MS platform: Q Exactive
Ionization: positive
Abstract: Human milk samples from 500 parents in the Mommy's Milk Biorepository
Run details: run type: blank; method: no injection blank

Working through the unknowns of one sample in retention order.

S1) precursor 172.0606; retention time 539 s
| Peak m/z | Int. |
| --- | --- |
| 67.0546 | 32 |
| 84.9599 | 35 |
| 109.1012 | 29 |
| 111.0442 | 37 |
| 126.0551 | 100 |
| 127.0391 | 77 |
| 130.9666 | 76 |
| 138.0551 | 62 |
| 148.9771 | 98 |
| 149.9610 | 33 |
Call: Ion formula probably C7H10NO4+.

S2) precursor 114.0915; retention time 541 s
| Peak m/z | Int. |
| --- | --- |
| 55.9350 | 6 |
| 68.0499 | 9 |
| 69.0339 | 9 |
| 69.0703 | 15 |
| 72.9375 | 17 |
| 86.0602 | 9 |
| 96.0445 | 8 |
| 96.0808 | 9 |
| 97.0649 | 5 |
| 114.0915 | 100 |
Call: C6H12NO+; most likely C6H11NO as [M+H]+. No structure assigned. Confidence 0.73.
Candidates, with the chance of each: Caprolactam, OC1=NCCCCC1 as [M+H]+ 21% | 1-imino-4-methylpentan-2-one, CC(C)CC(=O)C=N as [M+H]+ 4% | Aminocaproic acid, NCCCCCC(=O)O as [M+H-H2O]+ 3% | other 72%
Fragment ions: 114.0915 = precursor | 97.0649 = C6H9O+ loss of NH3 | 96.0808 = C6H10N+ loss of H2O | 86.0602 = C4H8NO+ loss of C2H4 | 69.0703 = C5H9+ loss of CH3NO | 69.0339 = C4H5O+ loss of C2H7N | 68.0499 = C4H6N+ loss of C2H6O

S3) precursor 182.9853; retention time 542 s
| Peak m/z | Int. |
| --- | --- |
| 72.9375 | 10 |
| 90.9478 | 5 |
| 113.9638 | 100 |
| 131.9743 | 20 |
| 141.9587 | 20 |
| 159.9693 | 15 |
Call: Reads as inorganic or metal-containing ion. Confidence 0.80.

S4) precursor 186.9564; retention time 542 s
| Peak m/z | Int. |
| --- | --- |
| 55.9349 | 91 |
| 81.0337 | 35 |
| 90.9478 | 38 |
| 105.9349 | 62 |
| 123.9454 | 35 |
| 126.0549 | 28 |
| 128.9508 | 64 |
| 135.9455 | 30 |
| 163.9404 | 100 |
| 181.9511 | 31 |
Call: Reads as inorganic or metal-containing ion. Confidence 0.80.

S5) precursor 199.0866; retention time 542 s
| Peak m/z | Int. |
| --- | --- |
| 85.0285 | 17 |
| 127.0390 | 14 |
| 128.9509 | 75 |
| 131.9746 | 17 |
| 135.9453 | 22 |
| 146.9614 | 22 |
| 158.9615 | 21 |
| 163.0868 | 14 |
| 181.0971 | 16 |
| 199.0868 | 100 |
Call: Ion formula C12H11N2O+; adduct and structure open. Another ion of the same compound would help confirm this. Some main peaks are unassigned, so the spectrum may be mixed.

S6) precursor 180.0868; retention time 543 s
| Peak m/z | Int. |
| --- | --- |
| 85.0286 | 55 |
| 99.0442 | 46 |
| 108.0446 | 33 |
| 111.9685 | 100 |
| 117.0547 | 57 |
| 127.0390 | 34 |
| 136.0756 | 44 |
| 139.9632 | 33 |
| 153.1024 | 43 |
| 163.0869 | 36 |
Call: Ion formula C6H14NO5+; adduct and structure open. Some main peaks are unassigned, so the spectrum may be mixed.

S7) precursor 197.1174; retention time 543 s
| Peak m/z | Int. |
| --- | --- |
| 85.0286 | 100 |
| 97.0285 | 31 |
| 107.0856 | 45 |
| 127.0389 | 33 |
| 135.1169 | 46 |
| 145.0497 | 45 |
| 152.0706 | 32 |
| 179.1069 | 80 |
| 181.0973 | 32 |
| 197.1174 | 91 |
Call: Mass differences fit H2O to 179.1069. Low-mass fragments fit 152.0706 C8H10NO2+, 135.1169 C10H15+, 127.0389 C6H7O3+, 107.0856 C8H11+, 97.0285 C5H5O2+, 85.0286 C4H5O2+. No confident formula. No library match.

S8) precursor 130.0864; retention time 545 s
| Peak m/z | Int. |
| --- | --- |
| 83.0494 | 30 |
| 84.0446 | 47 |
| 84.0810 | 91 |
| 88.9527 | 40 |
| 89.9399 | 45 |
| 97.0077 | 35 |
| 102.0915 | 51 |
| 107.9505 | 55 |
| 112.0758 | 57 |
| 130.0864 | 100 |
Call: C6H12NO2+; most likely C6H11NO2 as [M+H]+. No structure assigned. Confidence 0.84.
Fragment ions: 130.0864 = precursor | 112.0758 = C6H10NO+ loss of H2O | 102.0915 = C5H12NO+ loss of CO | 84.0810 = C5H10N+ loss of CH2O2 | 84.0446 = C4H6NO+ loss of C2H6O | 83.0494 = C5H7O+ loss of CH5NO
